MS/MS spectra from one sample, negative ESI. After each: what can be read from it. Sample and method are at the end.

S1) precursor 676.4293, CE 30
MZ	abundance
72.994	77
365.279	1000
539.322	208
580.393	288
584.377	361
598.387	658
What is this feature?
Precursor loses C6H6 to 598.387. Fragments with one fitting formula: 72.994 C2HO3-. No confident formula. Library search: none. The spectrum may be mixed. RT = 3.5 min

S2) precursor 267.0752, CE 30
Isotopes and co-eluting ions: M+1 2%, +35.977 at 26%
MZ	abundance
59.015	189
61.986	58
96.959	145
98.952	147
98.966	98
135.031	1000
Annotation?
[M-H]- of C10H12N4O5, probably Inosine, O=c1nc[nH]c2c1ncn2C1OC(CO)C(O)C1O. Class: Purine nucleosides. (p = 0.76). RT = 3.5 min.
Ranked candidates for C10H12N4O5 [M-H]-: Inosine, O=c1nc[nH]c2c1ncn2C1OC(CO)C(O)C1O, p=76%; Allopurinol riboside, OCC1OC(n2ncc3c(O)ncnc32)C(O)C1O, p=7%; 2-(hydroxymethyl)-5-(7H-purin-6-yloxy)oxolane-3,4-diol, OCC1OC(Oc2ncnc3nc[nH]c23)C(O)C1O, p=3%; not listed, p=14%
Peaks: 135.031: C5H3N4O- from *n1cnc2c(=O)nc[nH]c21; 59.015: C2H3O2-

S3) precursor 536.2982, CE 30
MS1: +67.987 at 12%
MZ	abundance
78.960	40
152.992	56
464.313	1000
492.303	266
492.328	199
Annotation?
Candidate ion formulas, none certain: C28H46N3O3S2-, score 0.09. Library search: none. RT = 3.7 min

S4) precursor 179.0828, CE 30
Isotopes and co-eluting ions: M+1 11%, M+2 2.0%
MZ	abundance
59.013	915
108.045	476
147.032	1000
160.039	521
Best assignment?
Ion C9H11N2O2-, likely [M-H]- of C9H12N2O2; structure open. A better scan would help confirm this. (p = 0.85). RT = 3.7 min.
Ranked candidates for C9H12N2O2 [M-H]-: 5-Hydroxykynurenamine, NCCC(=O)c1cc(O)ccc1N, p=21%; 3-Hydroxykynurenamine, NCCC(=O)c1cccc(O)c1N, p=10%; not listed, p=69%
Peaks: 108.045: C6H6NO- (loss of C3H5NO); 59.013: C2H3O2-

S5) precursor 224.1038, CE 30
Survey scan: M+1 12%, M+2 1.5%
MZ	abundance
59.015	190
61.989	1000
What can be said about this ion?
Tentative composition C10H14N3O3-. (p = 0.63). RT = 3.5 min.
Peaks: 59.015: C2H3O2-

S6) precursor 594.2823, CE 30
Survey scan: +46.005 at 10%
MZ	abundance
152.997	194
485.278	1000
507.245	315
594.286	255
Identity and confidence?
Tentatively the lipid LPS 22:4 (C28H48NO9P, [M+Na-2H]-). This ion alone may not settle the call. (p = 0.51). RT = 3.7 min

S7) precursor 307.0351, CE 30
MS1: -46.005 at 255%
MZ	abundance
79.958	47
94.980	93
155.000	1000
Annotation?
Tentative composition C7H15O11S-. This ion alone may not settle the call. (p = 0.82). RT = 3.4 min.
Peaks: 155.000: C3H7O5S-; 94.980: CH3O3S-

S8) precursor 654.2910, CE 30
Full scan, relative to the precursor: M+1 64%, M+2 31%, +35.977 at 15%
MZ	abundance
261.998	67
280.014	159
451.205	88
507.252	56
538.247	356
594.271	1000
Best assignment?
Precursor loses C2H4O2 to 594.271. Candidate ion formulas, none certain: C35H44NO11-, score 0.25. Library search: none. RT = 3.7 min

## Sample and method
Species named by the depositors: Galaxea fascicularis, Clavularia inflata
MS platform: ABI Sciex 6600 TripleTOF
Treatment: control (27 °C)
Material: whole coral holobiont
Time: 72 h
Method: HILIC, negative mode
This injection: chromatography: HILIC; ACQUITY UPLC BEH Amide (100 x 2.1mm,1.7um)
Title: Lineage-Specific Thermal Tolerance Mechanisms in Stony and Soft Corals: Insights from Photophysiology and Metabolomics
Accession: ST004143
